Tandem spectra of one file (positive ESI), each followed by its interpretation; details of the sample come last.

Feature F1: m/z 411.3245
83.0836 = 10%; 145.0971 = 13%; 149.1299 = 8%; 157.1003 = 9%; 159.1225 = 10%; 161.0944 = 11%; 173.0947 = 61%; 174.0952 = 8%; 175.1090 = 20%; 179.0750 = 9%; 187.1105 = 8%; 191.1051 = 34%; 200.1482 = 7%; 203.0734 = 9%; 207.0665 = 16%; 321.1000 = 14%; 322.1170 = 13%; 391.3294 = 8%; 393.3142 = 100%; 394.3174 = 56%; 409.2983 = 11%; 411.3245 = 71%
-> The ion is C28H43O2+. It comes off at 10.3 min.

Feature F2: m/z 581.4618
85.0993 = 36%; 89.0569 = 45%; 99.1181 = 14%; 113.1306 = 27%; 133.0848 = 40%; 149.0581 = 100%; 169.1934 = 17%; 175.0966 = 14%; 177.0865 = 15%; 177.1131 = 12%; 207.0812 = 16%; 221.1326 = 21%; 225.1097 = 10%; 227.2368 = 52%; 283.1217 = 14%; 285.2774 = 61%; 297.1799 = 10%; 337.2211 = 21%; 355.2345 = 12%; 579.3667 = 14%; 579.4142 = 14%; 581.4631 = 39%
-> Best ion formula, uncertain: C31H65O9+. It comes off at 10.3 min.

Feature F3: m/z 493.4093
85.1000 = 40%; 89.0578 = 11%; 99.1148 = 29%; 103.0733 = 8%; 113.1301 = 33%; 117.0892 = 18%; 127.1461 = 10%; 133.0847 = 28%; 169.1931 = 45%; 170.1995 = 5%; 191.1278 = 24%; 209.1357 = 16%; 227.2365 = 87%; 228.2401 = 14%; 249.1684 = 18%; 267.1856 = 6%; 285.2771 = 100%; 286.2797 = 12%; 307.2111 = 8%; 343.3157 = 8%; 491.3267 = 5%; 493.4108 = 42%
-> [M+H]+ of C27H56O7; a weak lead is CCCCCCCCCCCCOCC(C)OCC(C)OCC(C)OCCOCCOCCO or something close to it. It comes off at 10.3 min.

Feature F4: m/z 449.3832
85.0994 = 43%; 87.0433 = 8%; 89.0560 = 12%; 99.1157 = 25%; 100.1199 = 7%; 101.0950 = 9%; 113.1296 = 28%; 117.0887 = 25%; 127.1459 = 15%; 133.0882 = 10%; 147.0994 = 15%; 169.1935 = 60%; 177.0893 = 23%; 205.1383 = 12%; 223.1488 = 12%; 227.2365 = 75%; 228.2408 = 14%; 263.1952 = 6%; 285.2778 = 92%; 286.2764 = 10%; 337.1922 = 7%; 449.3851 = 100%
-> Fragments with one fitting formula: 169.1935 C12H25+, 99.1157 C7H15+, 87.0433 C4H7O2+. It comes off at 10.3 min.

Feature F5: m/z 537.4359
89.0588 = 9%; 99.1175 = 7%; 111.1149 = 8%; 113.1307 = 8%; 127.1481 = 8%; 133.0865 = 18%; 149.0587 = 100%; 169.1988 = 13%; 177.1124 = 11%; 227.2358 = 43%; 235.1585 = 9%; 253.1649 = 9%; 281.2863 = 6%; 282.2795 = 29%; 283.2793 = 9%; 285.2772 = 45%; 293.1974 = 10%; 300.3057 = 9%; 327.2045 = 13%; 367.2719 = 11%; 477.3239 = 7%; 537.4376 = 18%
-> Fragments with one fitting formula: 89.0588 C4H9O2+. It comes off at 10.3 min.

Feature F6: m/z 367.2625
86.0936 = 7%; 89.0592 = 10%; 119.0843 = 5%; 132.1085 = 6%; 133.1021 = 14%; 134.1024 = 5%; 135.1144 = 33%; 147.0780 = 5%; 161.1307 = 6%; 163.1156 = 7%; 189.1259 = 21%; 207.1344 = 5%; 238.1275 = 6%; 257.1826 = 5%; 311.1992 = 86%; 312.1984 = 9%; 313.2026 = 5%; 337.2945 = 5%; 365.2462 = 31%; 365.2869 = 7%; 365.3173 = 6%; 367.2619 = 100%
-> Best ion formula, uncertain: C25H35O2+. It comes off at 10.4 min.
Peak formulas, by exact mass: 367.2619 C25H35O2+ precursor | 311.1992 C21H27O2+ (C4H8 lost) | 189.1259 C13H17O+ | 161.1307 C12H17+ | 119.0843 C9H11+

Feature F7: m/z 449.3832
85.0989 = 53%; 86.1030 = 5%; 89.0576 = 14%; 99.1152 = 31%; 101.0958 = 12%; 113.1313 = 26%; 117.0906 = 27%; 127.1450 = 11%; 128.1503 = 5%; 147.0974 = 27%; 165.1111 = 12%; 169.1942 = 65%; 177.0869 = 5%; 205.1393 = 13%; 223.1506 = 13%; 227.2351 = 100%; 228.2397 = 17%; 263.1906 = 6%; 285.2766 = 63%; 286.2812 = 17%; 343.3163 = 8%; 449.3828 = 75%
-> Ranked ion formulas (unconfirmed): C25H53O6+, score 0.50. Top candidate: [M+H]+ of C25H52O6. If C25H53O6+: fragments: 285.2766 C18H37O2+, 227.2351 C15H31O+, 169.1942 C12H25+, 165.1111 C7H17O4+, 117.0906 C6H13O2+, 113.1313 C8H17+, 101.0958 C6H13O+, 99.1152 C7H15+. It comes off at 10.4 min.

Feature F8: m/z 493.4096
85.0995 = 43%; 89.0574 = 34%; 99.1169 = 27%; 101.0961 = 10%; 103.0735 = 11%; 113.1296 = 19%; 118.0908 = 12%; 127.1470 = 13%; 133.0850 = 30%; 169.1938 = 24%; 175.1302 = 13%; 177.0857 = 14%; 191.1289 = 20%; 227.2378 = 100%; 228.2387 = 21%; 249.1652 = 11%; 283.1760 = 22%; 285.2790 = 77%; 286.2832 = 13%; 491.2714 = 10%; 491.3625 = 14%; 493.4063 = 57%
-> The ion is C27H57O7+. It comes off at 10.4 min.

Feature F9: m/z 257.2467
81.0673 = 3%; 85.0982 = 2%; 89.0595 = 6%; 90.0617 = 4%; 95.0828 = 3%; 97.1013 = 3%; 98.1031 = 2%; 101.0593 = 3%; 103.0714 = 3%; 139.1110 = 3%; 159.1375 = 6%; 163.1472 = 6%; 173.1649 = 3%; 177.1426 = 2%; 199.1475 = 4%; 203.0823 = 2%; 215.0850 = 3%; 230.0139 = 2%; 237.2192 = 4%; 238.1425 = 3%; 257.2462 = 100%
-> Ion C16H33O2+, likely [M+H]+ of C16H32O2; structure open. It comes off at 10.4 min.

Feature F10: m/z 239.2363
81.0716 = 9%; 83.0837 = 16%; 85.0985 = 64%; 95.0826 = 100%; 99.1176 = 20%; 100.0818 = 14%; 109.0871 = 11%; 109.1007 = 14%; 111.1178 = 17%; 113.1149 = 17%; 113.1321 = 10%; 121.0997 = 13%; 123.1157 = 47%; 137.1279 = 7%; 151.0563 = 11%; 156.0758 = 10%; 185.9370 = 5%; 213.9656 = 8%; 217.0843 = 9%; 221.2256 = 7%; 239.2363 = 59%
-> Ion C16H31O+, likely [M+H]+ of C16H30O; structure open. Some main peaks are unassigned, so the spectrum may be mixed. It comes off at 10.4 min.

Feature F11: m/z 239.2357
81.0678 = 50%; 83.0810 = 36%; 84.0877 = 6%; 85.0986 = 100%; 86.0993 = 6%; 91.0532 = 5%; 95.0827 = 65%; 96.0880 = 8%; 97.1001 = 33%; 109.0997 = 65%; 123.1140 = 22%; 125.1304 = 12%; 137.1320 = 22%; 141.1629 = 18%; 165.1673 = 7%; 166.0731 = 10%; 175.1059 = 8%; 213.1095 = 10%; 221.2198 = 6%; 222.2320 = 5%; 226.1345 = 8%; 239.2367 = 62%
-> The ion is C16H31O+. This scan alone may not settle the call. Some main peaks are unassigned, so the spectrum may be mixed. It comes off at 10.4 min.

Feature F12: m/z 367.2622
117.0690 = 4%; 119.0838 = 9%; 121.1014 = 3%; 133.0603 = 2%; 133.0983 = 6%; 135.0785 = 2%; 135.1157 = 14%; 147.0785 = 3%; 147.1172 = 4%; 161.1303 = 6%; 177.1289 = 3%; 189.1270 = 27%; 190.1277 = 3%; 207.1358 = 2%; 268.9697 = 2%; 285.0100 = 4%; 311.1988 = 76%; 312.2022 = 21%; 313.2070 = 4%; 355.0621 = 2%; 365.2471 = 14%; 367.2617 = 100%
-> Best ion formula, uncertain: C25H35O2+. This scan alone may not settle the call. It comes off at 10.4 min.
Peak formulas, by exact mass: 367.2617 C25H35O2+ precursor | 311.1988 C21H27O2+ (C4H8 lost) | 189.1270 C13H17O+ | 135.1157 C10H15+ | 119.0838 C9H11+ | 117.0690 C9H9+

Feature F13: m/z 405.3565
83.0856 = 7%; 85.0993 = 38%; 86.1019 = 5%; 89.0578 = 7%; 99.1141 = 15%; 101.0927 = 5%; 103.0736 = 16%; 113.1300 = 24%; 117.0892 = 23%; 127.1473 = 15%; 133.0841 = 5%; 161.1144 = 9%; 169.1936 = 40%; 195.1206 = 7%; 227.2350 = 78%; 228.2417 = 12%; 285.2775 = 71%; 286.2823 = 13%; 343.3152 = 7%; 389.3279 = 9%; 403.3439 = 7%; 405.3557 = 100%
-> Best ion formula, uncertain: C23H49O5+. It comes off at 10.4 min.
Peak formulas, by exact mass: 405.3557 C23H49O5+ precursor | 285.2775 C18H37O2+ | 227.2350 C15H31O+ | 195.1206 C8H19O5+ | 169.1936 C12H25+ | 127.1473 C9H19+ | 103.0736 C5H11O2+ | 83.0856 C6H11+
Chance of each structure for C23H48O5 [M+H]+: CCCCCCCCCCCCOCC(C)OCC(C)OCC(C)OCCO (in silico): 12% | none of these: 88%

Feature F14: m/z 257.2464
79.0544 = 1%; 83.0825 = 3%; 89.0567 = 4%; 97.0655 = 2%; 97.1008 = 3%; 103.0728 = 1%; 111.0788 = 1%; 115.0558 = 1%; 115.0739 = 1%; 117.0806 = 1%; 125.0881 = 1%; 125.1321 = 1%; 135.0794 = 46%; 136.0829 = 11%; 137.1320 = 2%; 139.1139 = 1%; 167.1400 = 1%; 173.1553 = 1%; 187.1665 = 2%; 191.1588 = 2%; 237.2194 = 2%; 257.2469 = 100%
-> The ion is C16H33O2+. This scan alone may not settle the call. It comes off at 10.4 min.

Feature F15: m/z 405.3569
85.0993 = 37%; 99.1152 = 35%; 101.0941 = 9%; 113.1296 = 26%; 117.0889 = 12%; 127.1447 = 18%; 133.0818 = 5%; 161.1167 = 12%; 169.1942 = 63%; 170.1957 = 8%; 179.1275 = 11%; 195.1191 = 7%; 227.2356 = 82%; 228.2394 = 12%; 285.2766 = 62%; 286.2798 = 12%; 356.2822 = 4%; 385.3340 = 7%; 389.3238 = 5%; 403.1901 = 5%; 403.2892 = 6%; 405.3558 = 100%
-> Best ion formula, uncertain: C23H49O5+. It comes off at 10.4 min.
Peak formulas, by exact mass: 405.3558 C23H49O5+ precursor | 389.3238 C22H45O5+ (CH4 lost) | 285.2766 C18H37O2+ | 227.2356 C15H31O+ | 179.1275 C8H19O4+ | 169.1942 C12H25+ | 161.1167 C8H17O3+ | 99.1152 C7H15+
Chance of each structure for C23H48O5 [M+H]+: CCCCCCCCCCCCOCC(C)OCC(C)OCC(C)OCCO (in silico): 12% | none of these: 88%

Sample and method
Species named by the depositors: Sediment community
Acquired on: maXis
Study design: Standards and controls accompanying a study of the metabolome of Belizean sediment. The runs include pure compound standards, a resin blank and sediment extracts made with different solvents.
Material: sediment extract
Extract: ethyl acetate
Method: maXis
Title: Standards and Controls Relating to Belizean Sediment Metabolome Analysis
Tags: Sediment metabolome
